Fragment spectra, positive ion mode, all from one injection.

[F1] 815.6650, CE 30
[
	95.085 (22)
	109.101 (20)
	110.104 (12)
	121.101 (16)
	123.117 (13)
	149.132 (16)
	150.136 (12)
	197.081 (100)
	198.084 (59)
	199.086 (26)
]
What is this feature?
Low-mass fragments fit 149.132 C11H17+, 121.101 C9H13+, 109.101 C8H13+, 95.085 C7H11+. Observed at 19.4 min.

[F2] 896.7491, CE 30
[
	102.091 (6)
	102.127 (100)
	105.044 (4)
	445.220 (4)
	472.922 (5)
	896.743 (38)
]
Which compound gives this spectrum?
Low-mass fragments fit 102.127 C6H16N+, 102.091 C5H12NO+. Observed at 19.5 min.

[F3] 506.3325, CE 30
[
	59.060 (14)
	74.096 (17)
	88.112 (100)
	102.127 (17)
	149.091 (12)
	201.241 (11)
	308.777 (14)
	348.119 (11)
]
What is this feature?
Low-mass fragments fit 102.127 C6H16N+, 88.112 C5H14N+, 74.096 C4H12N+, 59.060 C2H7N2+. Observed at 19.5 min.

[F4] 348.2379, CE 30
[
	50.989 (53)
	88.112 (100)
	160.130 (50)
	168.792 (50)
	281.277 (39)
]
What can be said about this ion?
Tentative composition C17H34NO6+. A better scan would help confirm this. Some main peaks are unassigned, so the spectrum may be mixed. The spectrum may be mixed. Observed at 19.5 min.

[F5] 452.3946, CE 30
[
	54.919 (23)
	87.044 (23) "C4H7O2+"
	88.112 (56)
	89.060 (61)
	133.086 (100)
	239.150 (34)
	247.959 (27)
	247.991 (26)
]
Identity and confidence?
Tentative composition C24H54NO6+. The spectrum may be mixed. Observed at 19.5 min.

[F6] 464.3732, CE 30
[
	74.096 (100) "C4H12N+"
	88.112 (29) "C5H14N+"
	93.344 (13)
	102.128 (14) "C6H16N+"
]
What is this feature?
The ion is C28H50NO4+. The spectrum may be mixed. Observed at 19.5 min.

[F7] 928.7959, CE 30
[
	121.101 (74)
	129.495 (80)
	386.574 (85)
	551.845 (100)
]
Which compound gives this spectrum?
Tentative composition C58H106NO7+. A better scan would help confirm this. Some main peaks are unassigned, so the spectrum may be mixed. Observed at 19.5 min.

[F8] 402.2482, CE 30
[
	88.112 (100) "C5H14N+"
	102.128 (40) "C6H16N+"
	115.076 (17)
	226.961 (19)
]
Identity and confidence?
Tentative composition C20H36NO7+. This ion alone may not settle the call. The spectrum may be mixed. Observed at 19.5 min.

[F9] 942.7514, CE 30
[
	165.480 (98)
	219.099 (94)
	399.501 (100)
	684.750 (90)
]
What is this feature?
Tentative composition C61H100NO6+. A better scan would help confirm this. Some main peaks are unassigned, so the spectrum may be mixed. Observed at 19.5 min.

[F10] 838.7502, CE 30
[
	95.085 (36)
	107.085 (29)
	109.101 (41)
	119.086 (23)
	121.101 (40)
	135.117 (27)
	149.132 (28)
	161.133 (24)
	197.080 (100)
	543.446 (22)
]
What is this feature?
Low-mass fragments fit 161.133 C12H17+, 149.132 C11H17+, 135.117 C10H15+, 121.101 C9H13+, 119.086 C9H11+, 109.101 C8H13+, 107.085 C8H11+, 95.085 C7H11+. The spectrum may be mixed. Observed at 19.5 min.

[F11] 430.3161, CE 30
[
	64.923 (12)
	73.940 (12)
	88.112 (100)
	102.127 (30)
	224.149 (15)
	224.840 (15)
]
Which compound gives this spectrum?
Tentative formulas, best first: C23H44NO6+, score 0.45. Low-mass fragments fit 102.127 C6H16N+, 88.112 C5H14N+. The spectrum may be mixed. Observed at 19.5 min.

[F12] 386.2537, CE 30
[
	58.684 (17)
	59.690 (21)
	88.112 (100) "C5H14N+"
	92.438 (19)
	96.660 (19)
	98.301 (18)
	102.128 (32) "C6H16N+"
	107.800 (18)
	226.547 (18)
]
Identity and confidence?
Tentative composition C20H36NO6+. A better scan would help confirm this. The spectrum may be mixed. Observed at 19.5 min.

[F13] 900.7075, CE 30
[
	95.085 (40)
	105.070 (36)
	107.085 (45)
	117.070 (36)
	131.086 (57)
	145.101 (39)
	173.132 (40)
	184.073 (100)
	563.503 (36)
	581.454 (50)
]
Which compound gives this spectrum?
Low-mass fragments fit 173.132 C13H17+, 117.070 C9H9+, 107.085 C8H11+, 105.070 C8H9+, 95.085 C7H11+. Observed at 19.5 min.

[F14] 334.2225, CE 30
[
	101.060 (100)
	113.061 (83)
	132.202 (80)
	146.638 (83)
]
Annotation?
The ion is C16H32NO6+. A better scan would help confirm this. The spectrum may be mixed. Observed at 19.5 min.

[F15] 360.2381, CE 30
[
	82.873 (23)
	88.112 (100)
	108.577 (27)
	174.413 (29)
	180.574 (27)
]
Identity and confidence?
Tentative composition C18H34NO6+. A better scan would help confirm this. Some main peaks are unassigned, so the spectrum may be mixed. Observed at 19.6 min.

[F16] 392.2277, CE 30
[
	57.070 (11) "C4H9+"
	59.061 (2)
	71.085 (13) "C5H11+"
	72.089 (3)
	74.096 (3)
	88.112 (11)
	149.023 (100) "C8H5O3+"
	150.026 (36)
	167.034 (12) "C8H7O4+"
	168.037 (7)
]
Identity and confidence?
Tentative composition C18H34NO8+. This spectrum alone may not be enough to confirm it. The spectrum may be mixed. Observed at 19.6 min.

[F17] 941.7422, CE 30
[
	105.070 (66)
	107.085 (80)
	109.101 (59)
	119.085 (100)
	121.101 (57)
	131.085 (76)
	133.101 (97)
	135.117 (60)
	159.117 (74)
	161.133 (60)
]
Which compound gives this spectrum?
Tentative composition C61H98NO6+. Observed at 19.6 min.

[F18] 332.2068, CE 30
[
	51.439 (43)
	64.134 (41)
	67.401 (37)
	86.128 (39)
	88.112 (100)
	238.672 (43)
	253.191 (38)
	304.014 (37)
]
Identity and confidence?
Tentative composition C16H30NO6+. A better scan would help confirm this. Some main peaks are unassigned, so the spectrum may be mixed. The spectrum may be mixed. Observed at 19.6 min.

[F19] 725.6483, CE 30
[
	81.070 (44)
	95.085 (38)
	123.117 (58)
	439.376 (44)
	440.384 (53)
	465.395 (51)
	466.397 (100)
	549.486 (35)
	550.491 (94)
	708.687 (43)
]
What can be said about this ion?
The ion is C44H86NO6+. The selected precursor is its M+1 isotope peak. Observed at 19.6 min.

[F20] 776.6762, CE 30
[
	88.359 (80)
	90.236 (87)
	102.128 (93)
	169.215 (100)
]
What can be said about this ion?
The ion is C48H90NO6+. A better scan would help confirm this. Some main peaks are unassigned, so the spectrum may be mixed. Observed at 19.6 min.

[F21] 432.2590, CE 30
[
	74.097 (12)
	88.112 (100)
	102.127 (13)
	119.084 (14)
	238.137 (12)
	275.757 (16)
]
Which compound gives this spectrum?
Low-mass fragments fit 102.127 C6H16N+, 88.112 C5H14N+. The spectrum may be mixed. Observed at 19.6 min.

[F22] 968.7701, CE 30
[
	119.086 (4)
	121.101 (5) "C9H13+"
	135.118 (4)
	259.888 (3)
	282.239 (4)
	282.279 (100) "C18H36NO+"
	283.282 (3)
	307.299 (4) "C21H39O+"
	519.137 (3)
	648.504 (3)
]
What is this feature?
Tentative composition C63H102NO6+. A better scan would help confirm this. The spectrum may be mixed. Observed at 19.7 min.

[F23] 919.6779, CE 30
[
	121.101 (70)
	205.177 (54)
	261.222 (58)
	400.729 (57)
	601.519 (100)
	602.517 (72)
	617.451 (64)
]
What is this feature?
The ion is C59H92NaO6+. This ion alone may not settle the call. The spectrum may be mixed. Observed at 19.7 min.

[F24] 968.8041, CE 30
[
	109.101 (4) "C8H13+"
	119.086 (6) "C9H11+"
	161.131 (5)
	282.279 (100) "C18H36NO+"
	307.301 (5)
	648.505 (4)
]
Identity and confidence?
Tentative composition C57H111NO8P+. The spectrum may be mixed. Observed at 19.7 min.

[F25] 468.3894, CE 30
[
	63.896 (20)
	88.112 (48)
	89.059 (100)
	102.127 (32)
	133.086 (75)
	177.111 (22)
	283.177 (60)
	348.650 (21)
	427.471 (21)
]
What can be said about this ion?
Tentative composition C24H54NO7+. Observed at 19.7 min.

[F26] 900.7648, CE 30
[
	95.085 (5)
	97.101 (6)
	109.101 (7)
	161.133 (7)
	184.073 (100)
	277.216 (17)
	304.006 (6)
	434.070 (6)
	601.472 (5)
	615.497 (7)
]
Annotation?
Low-mass fragments fit 109.101 C8H13+, 97.101 C7H13+, 95.085 C7H11+. Observed at 19.7 min.

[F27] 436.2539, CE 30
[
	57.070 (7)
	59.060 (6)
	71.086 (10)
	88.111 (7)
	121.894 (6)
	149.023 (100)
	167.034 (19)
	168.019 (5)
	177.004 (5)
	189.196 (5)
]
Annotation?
Low-mass fragments fit 88.111 C5H14N+, 71.086 C5H11+, 59.060 C2H7N2+, 57.070 C4H9+. The spectrum may be mixed. Observed at 19.7 min.

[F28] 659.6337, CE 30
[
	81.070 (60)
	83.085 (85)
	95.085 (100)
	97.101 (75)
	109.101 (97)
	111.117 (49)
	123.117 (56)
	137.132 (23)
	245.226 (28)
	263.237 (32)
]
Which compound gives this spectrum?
Tentative formulas, best first: C44H83O3+, score 0.85. If right, neutral C44H82O3, [M+H]+. Under C44H83O3+: fragments: 263.237 C18H31O+, 245.226 C18H29+, 137.132 C10H17+, 123.117 C9H15+, 111.117 C8H15+, 109.101 C8H13+, 97.101 C7H13+, 95.085 C7H11+, 83.085 C6H11+, 81.070 C6H9+. Observed at 19.7 min.

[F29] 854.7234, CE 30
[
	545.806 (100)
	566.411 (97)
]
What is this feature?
Tentative composition C54H96NO6+. A better scan would help confirm this. Some main peaks are unassigned, so the spectrum may be mixed. Observed at 19.7 min.

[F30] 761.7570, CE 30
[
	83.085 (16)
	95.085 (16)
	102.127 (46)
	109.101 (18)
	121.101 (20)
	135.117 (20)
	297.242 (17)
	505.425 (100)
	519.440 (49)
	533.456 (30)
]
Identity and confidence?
Low-mass fragments fit 135.117 C10H15+, 121.101 C9H13+, 109.101 C8H13+, 102.127 C6H16N+, 95.085 C7H11+, 83.085 C6H11+. Observed at 19.7 min.

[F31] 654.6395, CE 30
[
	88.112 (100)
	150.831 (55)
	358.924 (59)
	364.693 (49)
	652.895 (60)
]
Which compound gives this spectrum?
Tentative composition C41H84NO4+. Some main peaks are unassigned, so the spectrum may be mixed. Observed at 19.7 min.

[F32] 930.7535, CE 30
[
	105.070 (45) "C8H9+"
	107.086 (54) "C8H11+"
	109.101 (76) "C8H13+"
	121.101 (79) "C9H13+"
	135.118 (52)
	161.133 (65) "C12H17+"
	179.208 (47)
	287.238 (62)
	591.540 (100)
	613.522 (74) "C43H67NO+•"
]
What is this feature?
Tentative composition C60H100NO6+. Likely class: Glycerolipids. A better scan would help confirm this. Observed at 19.7 min.

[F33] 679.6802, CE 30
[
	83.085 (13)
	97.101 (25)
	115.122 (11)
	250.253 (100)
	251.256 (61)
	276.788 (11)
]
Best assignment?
Tentative composition C44H88NO3+. The selected precursor is its M+1 isotope peak. Observed at 19.7 min.

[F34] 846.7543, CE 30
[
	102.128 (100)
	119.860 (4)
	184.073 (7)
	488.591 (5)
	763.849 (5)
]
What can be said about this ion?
Tentative composition C53H100NO6+. Observed at 19.8 min.

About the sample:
Instrument: Thermo Orbitrap ID-X Tribrid
This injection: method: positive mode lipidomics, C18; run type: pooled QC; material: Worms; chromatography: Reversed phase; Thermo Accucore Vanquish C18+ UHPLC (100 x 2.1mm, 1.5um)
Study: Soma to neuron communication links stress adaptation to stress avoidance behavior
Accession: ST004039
